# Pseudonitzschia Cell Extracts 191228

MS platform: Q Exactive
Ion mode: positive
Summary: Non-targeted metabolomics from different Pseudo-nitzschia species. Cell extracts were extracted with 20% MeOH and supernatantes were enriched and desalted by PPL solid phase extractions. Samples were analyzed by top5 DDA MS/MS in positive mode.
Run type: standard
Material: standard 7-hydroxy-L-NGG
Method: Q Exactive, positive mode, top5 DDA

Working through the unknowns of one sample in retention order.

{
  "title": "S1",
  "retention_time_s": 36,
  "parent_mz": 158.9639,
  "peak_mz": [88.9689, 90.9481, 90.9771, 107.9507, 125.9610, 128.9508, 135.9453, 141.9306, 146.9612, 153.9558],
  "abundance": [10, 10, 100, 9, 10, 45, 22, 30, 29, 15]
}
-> Likely inorganic or metal-containing ion.

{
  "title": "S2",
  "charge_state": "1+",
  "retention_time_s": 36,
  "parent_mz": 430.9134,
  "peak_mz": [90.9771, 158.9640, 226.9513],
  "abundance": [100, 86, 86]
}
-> Likely salt cluster ion: C6H6O12Na7+.

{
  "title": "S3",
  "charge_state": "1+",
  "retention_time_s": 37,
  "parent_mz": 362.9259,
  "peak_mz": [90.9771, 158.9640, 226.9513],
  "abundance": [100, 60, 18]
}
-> Likely salt cluster ion: C5H5O10Na6+.

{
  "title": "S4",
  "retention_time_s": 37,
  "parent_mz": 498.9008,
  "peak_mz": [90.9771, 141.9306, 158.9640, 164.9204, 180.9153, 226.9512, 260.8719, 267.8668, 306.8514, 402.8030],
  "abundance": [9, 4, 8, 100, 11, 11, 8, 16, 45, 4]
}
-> Likely inorganic or metal-containing ion.

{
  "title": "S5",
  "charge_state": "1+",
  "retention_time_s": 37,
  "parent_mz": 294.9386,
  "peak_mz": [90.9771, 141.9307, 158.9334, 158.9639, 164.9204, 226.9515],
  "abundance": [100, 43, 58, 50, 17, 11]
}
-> Likely inorganic or metal-containing ion.

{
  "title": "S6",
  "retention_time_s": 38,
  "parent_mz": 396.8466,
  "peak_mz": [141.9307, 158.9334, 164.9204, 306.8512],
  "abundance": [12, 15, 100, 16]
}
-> Likely inorganic or metal-containing ion.

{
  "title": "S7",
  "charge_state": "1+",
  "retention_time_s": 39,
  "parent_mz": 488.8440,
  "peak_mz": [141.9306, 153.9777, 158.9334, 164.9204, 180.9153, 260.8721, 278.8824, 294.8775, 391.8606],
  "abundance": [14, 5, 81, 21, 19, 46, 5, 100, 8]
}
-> Likely inorganic or metal-containing ion.

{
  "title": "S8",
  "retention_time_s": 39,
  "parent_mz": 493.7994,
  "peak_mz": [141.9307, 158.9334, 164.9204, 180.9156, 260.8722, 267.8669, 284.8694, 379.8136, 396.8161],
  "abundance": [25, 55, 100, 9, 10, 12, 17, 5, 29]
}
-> Likely inorganic or metal-containing ion.

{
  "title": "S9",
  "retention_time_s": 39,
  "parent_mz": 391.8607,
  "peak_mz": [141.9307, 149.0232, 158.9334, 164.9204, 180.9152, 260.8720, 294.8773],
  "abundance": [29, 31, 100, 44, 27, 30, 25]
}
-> Likely inorganic or metal-containing ion.

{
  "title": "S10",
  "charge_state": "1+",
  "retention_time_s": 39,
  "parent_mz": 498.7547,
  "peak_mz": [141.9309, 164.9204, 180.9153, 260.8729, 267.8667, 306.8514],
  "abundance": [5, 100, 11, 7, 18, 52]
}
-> Likely inorganic or metal-containing ion.

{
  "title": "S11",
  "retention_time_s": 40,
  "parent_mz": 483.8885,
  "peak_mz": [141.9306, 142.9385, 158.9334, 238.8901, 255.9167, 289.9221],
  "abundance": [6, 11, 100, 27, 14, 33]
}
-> Likely inorganic or metal-containing ion.

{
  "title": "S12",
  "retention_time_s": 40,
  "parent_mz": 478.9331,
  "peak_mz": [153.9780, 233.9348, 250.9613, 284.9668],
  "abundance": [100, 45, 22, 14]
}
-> Likely inorganic or metal-containing ion.

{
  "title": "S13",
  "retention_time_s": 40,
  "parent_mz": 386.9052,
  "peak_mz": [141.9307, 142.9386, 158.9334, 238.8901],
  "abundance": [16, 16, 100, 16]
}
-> Likely inorganic or metal-containing ion.

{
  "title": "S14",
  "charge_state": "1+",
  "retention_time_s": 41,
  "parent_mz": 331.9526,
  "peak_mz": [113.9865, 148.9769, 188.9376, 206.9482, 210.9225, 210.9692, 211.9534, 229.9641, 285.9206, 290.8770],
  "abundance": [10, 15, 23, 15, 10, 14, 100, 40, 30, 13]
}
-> Likely inorganic or metal-containing ion.

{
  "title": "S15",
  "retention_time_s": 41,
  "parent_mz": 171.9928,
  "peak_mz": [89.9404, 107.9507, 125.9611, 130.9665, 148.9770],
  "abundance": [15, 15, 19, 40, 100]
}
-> Likely inorganic or metal-containing ion.
